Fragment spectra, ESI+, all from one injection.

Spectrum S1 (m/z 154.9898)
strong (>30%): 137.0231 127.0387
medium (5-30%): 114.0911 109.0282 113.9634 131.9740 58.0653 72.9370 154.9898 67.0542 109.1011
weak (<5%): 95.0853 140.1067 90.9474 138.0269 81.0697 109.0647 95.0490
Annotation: Reads as iron adduct ion (FeC4H7N2O+). This scan alone may not settle the call. RT 304 s.

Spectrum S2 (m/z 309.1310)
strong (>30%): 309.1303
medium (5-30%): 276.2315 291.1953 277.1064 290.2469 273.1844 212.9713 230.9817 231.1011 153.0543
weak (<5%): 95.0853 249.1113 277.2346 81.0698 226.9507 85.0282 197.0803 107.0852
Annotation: Precursor loses C2H4O2 to 249.1113. Small ions: 153.0543 C8H9O3+, 107.0852 C8H11+, 95.0853 C7H11+, 85.0282 C4H5O2+, 81.0698 C6H9+. RT 305 s.

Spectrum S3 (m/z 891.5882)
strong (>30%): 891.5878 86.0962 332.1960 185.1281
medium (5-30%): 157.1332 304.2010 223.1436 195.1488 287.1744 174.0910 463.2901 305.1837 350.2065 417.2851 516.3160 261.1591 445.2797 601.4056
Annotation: Small ions: 157.1332 C8H17N2O+, 86.0962 C5H12N+. RT 305 s.

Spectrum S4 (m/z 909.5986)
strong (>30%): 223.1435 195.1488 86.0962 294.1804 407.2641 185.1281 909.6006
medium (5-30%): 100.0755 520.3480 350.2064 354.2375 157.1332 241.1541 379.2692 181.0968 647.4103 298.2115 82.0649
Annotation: Small ions: 157.1332 C8H17N2O+, 100.0755 C5H10NO+, 86.0962 C5H12N+, 82.0649 C5H8N+. RT 305 s.

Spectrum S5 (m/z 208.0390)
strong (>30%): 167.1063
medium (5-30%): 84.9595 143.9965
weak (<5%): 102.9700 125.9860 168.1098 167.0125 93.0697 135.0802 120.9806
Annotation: Reads as calcium adduct ion (CaC7H10N3O2+). RT 306 s.

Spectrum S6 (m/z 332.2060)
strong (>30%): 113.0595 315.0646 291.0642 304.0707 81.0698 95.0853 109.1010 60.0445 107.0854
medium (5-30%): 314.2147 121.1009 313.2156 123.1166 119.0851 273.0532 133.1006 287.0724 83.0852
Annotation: Ion formula probably C16H30NO6+. This scan alone may not settle the call. RT 306 s.
Fragment ions: 81.0698 C6H9+; 83.0852 C6H11+; 95.0853 C7H11+; 107.0854 C8H11+; 109.1010 C8H13+; 113.0595 C6H9O2+; 119.0851 C9H11+; 123.1166 C9H15+; 133.1006 C10H13+ loss of C6H17NO6

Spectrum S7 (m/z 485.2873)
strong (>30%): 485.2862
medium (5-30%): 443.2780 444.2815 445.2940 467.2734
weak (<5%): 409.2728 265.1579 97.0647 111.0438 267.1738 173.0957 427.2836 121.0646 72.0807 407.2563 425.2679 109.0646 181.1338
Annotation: C27H42NaO6+; most likely C27H42O6 as [M+Na]+. No structure assigned. RT 306 s.
Fragment ions: 97.0647 C6H9O+; 109.0646 C7H9O+; 111.0438 C6H7O2+; 121.0646 C8H9O+; 173.0957 C12H13O+; 265.1579 C19H21O+; 267.1738 C19H23O+; 409.2728 C27H37O3+ loss of H5NaO3; 425.2679 C27H37O4+ loss of H5NaO2; 427.2836 C27H39O4+ loss of H3NaO2; 443.2780 C27H39O5+ loss of H3NaO; 445.2940 C27H41O5+ loss of HNaO; 485.2862 precursor

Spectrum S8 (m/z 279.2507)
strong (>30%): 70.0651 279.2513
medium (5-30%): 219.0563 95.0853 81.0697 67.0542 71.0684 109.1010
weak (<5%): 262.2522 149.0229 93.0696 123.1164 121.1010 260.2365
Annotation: Small ions: 70.0651 C4H8N+, 67.0542 C5H7+. RT 307 s.

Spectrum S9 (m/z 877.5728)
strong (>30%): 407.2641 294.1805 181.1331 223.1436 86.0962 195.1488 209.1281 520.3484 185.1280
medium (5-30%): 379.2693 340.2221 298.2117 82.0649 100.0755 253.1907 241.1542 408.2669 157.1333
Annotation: Small ions: 157.1333 C8H17N2O+, 100.0755 C5H10NO+, 86.0962 C5H12N+, 82.0649 C5H8N+. RT 308 s.

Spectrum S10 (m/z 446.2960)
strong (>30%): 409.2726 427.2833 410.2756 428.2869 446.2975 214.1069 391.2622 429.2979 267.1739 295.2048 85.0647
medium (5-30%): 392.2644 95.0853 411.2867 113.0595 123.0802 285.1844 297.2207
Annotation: Ion formula probably C27H41O5+. What was isolated is the M+1 isotope of that ion. RT 309 s.

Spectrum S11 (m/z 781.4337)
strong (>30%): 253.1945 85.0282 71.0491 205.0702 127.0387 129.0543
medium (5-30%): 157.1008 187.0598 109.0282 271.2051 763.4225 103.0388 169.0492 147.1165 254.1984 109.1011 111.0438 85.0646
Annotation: C41H65O14+; most likely C41H64O14 as [M+H]+. No structure assigned. Class: Steroids and steroid derivatives. RT 310 s.
Fragment ions: 71.0491 C4H7O+; 85.0282 C4H5O2+; 85.0646 C5H9O+; 103.0388 C4H7O3+; 109.0282 C6H5O2+; 109.1011 C8H13+; 111.0438 C6H7O2+; 127.0387 C6H7O3+; 129.0543 C6H9O3+; 147.1165 C11H15+; 157.1008 C12H13+; 169.0492 C8H9O4+; 187.0598 C8H11O5+; 205.0702 C8H13O6+; 253.1945 C19H25+; 271.2051 C19H27O+; 763.4225 C41H63O13+ loss of H2O

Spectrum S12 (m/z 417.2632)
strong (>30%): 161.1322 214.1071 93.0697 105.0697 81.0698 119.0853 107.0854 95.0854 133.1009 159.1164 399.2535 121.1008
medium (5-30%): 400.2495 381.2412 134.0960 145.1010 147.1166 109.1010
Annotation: C25H37O5+; most likely C25H36O5 as [M+H]+. No structure assigned. RT 311 s.
Fragment ions: 81.0698 C6H9+; 93.0697 C7H9+; 95.0854 C7H11+; 105.0697 C8H9+; 107.0854 C8H11+; 109.1010 C8H13+; 119.0853 C9H11+; 133.1009 C10H13+; 145.1010 C11H13+; 147.1166 C11H15+; 159.1164 C12H15+; 161.1322 C12H17+; 381.2412 C25H33O3+ loss of 2 H2O; 399.2535 C25H35O4+ loss of H2O

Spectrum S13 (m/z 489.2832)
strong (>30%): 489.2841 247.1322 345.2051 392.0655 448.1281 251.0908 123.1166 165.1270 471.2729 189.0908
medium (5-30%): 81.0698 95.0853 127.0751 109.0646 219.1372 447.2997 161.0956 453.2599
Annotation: Composition C28H41O7+; not identified further. This scan alone may not settle the call. RT 312 s.
Fragment ions: 81.0698 C6H9+; 95.0853 C7H11+; 109.0646 C7H9O+; 123.1166 C9H15+; 127.0751 C7H11O2+; 161.0956 C11H13O+; 165.1270 C11H17O+; 189.0908 C12H13O2+; 219.1372 C14H19O2+; 247.1322 C15H19O3+; 251.0908 C13H15O5+; 345.2051 C21H29O4+ loss of C7H12O3; 471.2729 C28H39O6+ loss of H2O; 489.2841 precursor

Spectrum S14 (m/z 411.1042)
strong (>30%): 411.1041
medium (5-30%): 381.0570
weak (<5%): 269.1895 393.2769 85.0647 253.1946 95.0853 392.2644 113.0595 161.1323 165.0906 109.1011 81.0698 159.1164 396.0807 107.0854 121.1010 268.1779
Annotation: Small ions: 161.1323 C12H17+, 159.1164 C12H15+, 113.0595 C6H9O2+, 109.1011 C8H13+, 107.0854 C8H11+, 95.0853 C7H11+, 85.0647 C5H9O+, 81.0698 C6H9+. RT 312 s.

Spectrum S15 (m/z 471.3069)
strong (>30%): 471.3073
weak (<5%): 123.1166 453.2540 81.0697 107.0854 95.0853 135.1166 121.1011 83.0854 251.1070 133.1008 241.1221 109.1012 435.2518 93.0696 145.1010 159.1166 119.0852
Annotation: C27H44NaO5+; most likely C27H44O5 as [M+Na]+. No structure assigned. RT 312 s.
Fragment ions: 81.0697 C6H9+; 83.0854 C6H11+; 93.0696 C7H9+; 95.0853 C7H11+; 107.0854 C8H11+; 109.1012 C8H13+; 119.0852 C9H11+; 123.1166 C9H15+; 133.1008 C10H13+; 135.1166 C10H15+; 145.1010 C11H13+; 159.1166 C12H15+; 241.1221 C16H17O2+; 471.3073 precursor

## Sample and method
Species: Alternaria
Mass spectrometer: Q Exactive
Preparation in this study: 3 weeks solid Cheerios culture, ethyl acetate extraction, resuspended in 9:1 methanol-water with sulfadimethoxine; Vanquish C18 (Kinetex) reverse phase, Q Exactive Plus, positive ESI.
Time: 3 weeks
Material: fungal culture extract
Extract: ethyl acetate
Method: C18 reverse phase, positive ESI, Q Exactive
Study: Chemical and Genetic Fungal Diversity
Accession: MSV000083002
